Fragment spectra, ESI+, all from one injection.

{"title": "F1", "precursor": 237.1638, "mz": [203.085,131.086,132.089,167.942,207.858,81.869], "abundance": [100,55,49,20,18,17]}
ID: Ion formula C18H21+; adduct and structure open. This scan alone may not settle the call. Much of the strong signal is not assigned to this ion. Eluted at 22.5 min. CE 21.

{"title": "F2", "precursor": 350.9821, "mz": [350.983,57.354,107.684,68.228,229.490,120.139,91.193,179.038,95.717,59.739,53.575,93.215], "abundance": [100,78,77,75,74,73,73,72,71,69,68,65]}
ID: Reads as inorganic or metal-containing ion. This scan alone may not settle the call. Eluted at 22.3 min. CE 21.

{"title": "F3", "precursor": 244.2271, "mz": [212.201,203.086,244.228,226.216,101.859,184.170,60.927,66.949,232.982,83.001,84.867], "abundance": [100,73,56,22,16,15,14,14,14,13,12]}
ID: Best ion formula, uncertain: C14H30NO2+. Eluted at 22.5 min. CE 21.

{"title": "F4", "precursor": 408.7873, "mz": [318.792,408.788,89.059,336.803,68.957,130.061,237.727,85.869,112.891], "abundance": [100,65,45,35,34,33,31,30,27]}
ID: Reads as inorganic or metal-containing ion. Eluted at 22.1 min. CE 21.

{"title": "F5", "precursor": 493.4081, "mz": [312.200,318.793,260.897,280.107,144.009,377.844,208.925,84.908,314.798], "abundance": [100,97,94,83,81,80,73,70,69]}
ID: Best ion formula, uncertain: C30H54NO4+. The selected precursor is its M+1 isotope peak. Eluted at 22.3 min. CE 21.

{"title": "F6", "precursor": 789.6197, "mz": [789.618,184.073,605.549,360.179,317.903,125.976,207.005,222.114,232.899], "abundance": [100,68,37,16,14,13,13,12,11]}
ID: Probably PC 36:1, C44H86NO8P, as [M+H]+. The selected precursor is its M+1 isotope peak. Eluted at 22.4 min. CE 21.

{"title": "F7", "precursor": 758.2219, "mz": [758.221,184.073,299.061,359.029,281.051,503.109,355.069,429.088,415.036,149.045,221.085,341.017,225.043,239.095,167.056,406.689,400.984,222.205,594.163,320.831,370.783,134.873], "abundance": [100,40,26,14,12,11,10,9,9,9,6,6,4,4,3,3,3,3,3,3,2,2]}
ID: Unassigned. Eluted at 22.4 min. CE 21.

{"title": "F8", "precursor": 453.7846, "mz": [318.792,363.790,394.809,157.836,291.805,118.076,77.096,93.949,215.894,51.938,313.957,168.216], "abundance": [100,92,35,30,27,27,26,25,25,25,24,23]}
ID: Reads as inorganic or metal-containing ion. The spectrum may be mixed. Eluted at 22.1 min. CE 21.

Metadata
Sample origin: Homo sapiens; human cytomegalovirus
MS platform: Thermo Orbitrap Exploris 240
Preparation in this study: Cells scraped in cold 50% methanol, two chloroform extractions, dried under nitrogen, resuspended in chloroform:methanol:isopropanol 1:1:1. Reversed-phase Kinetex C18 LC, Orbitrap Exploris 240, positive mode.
Sample metadata: material: cultured primary fibroblast cells; treatment: HCMV infection with phosphonoacetic acid; method: positive mode, reversed phase C18; strain: primary human foreskin fibroblasts (HFF); time: 72 hours post infection; dose: 100 ug/mL
Study: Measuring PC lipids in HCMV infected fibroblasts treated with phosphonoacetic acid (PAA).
